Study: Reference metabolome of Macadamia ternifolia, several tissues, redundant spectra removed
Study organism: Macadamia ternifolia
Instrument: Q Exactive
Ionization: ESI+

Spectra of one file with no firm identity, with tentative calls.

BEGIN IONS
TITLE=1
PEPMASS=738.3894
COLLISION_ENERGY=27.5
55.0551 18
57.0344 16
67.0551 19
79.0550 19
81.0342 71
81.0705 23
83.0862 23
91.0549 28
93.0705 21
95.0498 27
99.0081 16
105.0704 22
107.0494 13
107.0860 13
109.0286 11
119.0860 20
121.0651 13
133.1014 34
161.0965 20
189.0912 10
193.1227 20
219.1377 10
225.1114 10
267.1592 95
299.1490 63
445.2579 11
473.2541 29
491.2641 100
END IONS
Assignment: Peaks explained: 267.1592 C15H23O4+, 81.0342 C5H5O+. Ion formula probably C34H60NO16+. Confidence 0.56.

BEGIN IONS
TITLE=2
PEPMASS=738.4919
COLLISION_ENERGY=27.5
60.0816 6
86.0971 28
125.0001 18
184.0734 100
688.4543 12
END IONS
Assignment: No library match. Tentative formulas, best first: C37H73NO11P+ 0.45; C42H69NNaO8+ 0.08. Small ions: 86.0971 C5H12N+.

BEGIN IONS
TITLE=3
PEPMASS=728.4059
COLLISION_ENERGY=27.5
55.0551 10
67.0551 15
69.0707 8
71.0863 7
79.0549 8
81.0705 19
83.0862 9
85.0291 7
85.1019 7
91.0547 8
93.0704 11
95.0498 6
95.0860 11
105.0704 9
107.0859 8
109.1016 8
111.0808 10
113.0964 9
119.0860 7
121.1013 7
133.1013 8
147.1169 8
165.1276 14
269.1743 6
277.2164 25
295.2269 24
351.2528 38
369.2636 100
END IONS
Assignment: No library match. Tentative formulas, best first: C33H62NO16+ 0.39. Small ions: 165.1276 C11H17O+, 93.0704 C7H9+, 81.0705 C6H9+.
